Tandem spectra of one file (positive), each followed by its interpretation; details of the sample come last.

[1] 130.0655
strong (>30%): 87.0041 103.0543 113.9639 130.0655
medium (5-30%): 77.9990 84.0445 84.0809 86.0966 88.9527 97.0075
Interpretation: Best ion formula, uncertain: C9H8N+. May be an in-source fragment. Some main peaks are unassigned, so the spectrum may be mixed. Observed at 2.9 min.

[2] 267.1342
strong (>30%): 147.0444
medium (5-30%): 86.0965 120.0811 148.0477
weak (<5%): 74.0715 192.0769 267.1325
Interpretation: Candidate ion formulas, none certain: C13H19N2O4+, score 0.87. If right, neutral C13H18N2O4, [M+H]+. Assuming C13H19N2O4+: peaks explained: 147.0444 C9H7O2+, 120.0811 C8H10N+, 86.0965 C5H12N+. Observed at 2.3 min.

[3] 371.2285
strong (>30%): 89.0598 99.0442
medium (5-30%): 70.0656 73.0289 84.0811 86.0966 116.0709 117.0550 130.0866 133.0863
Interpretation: Fragments with one fitting formula: 133.0863 C6H13O3+, 130.0866 C6H12NO2+, 117.0550 C5H9O3+, 116.0709 C5H10NO2+, 99.0442 C5H7O2+, 89.0598 C4H9O2+, 86.0966 C5H12N+, 84.0811 C5H10N+, 73.0289 C3H5O2+, 70.0656 C4H8N+. Observed at 2.4 min.

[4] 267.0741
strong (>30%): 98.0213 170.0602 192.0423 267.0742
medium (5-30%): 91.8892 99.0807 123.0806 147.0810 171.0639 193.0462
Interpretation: Likely formula C13H12N2O3 ([M+Na]+, ion C13H12N2NaO3+). (p = 0.88). Observed at 3.0 min.
Fragment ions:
267.0742 precursor
192.0423 C11H7NNaO+
170.0602 C11H8NO+
147.0810 C10H11O+
98.0213 C2H5NNaO2+
Possible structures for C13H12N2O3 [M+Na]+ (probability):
18% Indolyl-3-acryloylglycine, O=C(O)CNC(=O)C=Cc1c[nH]c2ccccc12
18% 2-[3-(1H-indol-2-yl)prop-2-enoylamino]acetic acid, O=C(O)CNC(=O)C=Cc1cc2ccccc2[nH]1
64% not listed

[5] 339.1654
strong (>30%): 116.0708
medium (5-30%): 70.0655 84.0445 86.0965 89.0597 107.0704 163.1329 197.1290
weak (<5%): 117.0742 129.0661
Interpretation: Fragments with one fitting formula: 163.1329 C8H19O3+, 116.0708 C5H10NO2+, 107.0704 C4H11O3+, 89.0597 C4H9O2+, 86.0965 C5H12N+, 84.0445 C4H6NO+, 70.0655 C4H8N+. Observed at 2.7 min.

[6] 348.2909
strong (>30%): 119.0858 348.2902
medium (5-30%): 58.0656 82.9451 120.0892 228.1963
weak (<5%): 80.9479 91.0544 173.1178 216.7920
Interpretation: Candidate ion formulas, none certain: C22H38NO2+, score 0.59. If right, neutral C22H37NO2, [M+H]+. Assuming C22H38NO2+: fragment formulas: 228.1963 C13H26NO2+, 119.0858 C9H11+, 91.0544 C7H7+, 58.0656 C3H8N+. Observed at 3.9 min.

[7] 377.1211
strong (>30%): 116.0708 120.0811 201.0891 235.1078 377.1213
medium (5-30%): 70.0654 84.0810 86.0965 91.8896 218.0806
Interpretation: Neutral losses: C6H8O6 to 201.0891. Fragments with one fitting formula: 120.0811 C8H10N+, 116.0708 C5H10NO2+, 86.0965 C5H12N+, 84.0810 C5H10N+, 70.0654 C4H8N+. Observed at 2.7 min.

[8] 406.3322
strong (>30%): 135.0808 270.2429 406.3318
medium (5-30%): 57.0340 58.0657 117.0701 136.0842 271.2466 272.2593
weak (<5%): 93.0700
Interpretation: Likely formula C25H44NO3 ([M]+, ion C25H44NO3+). (p = 0.81). Observed at 3.9 min.
Fragment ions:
406.3318 precursor
272.2593 C16H34NO2+
270.2429 C16H32NO2+
135.0808 C9H11O+
117.0701 C9H9+
93.0700 C7H9+
58.0657 C3H8N+
57.0340 C3H5O+
Possible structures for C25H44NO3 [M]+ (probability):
7% CC(O)c1ccc(C[N+](C)(C)CCCCCCCCCCCCCC(=O)O)cc1 (in silico)
4% CCCCCCCCCCCCOC(=O)C[N+](C)(C)C(C)C(O)c1ccccc1 (in silico)
89% not listed

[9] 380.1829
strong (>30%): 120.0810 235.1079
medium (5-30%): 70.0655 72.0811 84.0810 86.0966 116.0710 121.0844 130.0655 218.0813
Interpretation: [M+H]+ of C18H25N3O6; a weak lead is Asp-Phe-Val, CC(C)C(NC(=O)C(Cc1ccccc1)NC(=O)C(N)CC(=O)O)C(=O)O or something close to it. (p = 0.69). Observed at 2.5 min.
Fragment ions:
235.1079 C12H15N2O3+
218.0813 C12H12NO3+
130.0655 C9H8N+
120.0810 C8H10N+
116.0710 C5H10NO2+
86.0966 C5H12N+
84.0810 C5H10N+
72.0811 C4H10N+
70.0655 C4H8N+
Possible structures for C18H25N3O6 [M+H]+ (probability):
69% Asp-Phe-Val, CC(C)C(NC(=O)C(Cc1ccccc1)NC(=O)C(N)CC(=O)O)C(=O)O
5% Phe-Asp-Val, CC(C)C(NC(=O)C(CC(=O)O)NC(=O)C(N)Cc1ccccc1)C(=O)O
26% not listed

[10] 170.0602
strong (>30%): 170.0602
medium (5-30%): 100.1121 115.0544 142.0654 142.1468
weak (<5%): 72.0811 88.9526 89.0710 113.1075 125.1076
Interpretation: Best ion formula, uncertain: C11H8NO+. This scan alone may not settle the call. Observed at 3.0 min.

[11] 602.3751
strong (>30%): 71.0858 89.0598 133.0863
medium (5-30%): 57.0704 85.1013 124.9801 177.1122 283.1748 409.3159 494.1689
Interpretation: Best ion formula, uncertain: C27H56NO13+. (p = 0.61). Observed at 4.5 min.
Fragment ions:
409.3159 C21H45O7+
283.1748 C12H27O7+
177.1122 C8H17O4+
133.0863 C6H13O3+
89.0598 C4H9O2+
85.1013 C6H13+
71.0858 C5H11+
57.0704 C4H9+

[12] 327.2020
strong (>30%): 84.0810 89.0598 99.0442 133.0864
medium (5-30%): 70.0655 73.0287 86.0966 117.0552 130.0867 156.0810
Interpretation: Fragments with one fitting formula: 133.0864 C6H13O3+, 130.0867 C6H12NO2+, 117.0552 C5H9O3+, 99.0442 C5H7O2+, 89.0598 C4H9O2+, 86.0966 C5H12N+, 84.0810 C5H10N+, 73.0287 C3H5O2+, 70.0655 C4H8N+. Observed at 2.2 min.

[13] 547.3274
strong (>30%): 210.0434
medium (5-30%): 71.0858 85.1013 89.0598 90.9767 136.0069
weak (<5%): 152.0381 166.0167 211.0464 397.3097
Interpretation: Fragments with one fitting formula: 89.0598 C4H9O2+, 85.1013 C6H13+, 71.0858 C5H11+. Observed at 4.5 min.

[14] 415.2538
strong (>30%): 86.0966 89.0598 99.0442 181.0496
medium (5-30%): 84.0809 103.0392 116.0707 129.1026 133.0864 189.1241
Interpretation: Best ion formula, uncertain: C19H35N4O6+. This scan alone may not settle the call. (p = 0.69). Observed at 2.5 min.
Fragment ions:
189.1241 C8H17N2O3+
181.0496 C9H9O4+
133.0864 C6H13O3+
129.1026 C6H13N2O+
116.0707 C5H10NO2+
103.0392 C4H7O3+
99.0442 C5H7O2+
89.0598 C4H9O2+
86.0966 C5H12N+
84.0809 C5H10N+

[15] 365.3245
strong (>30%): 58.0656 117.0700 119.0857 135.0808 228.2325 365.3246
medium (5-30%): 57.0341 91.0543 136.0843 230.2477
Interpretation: Fragments with one fitting formula: 135.0808 C9H11O+, 119.0857 C9H11+, 117.0700 C9H9+, 91.0543 C7H7+, 58.0656 C3H8N+, 57.0341 C3H5O+. Observed at 3.6 min.

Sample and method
Organism: Mus musculus
Instrument: Q Exactive
Material: feces
Treatment: mono-colonized with Clostridium sporogenes
Dataset: Mono-Colonized GF Reporter Mice
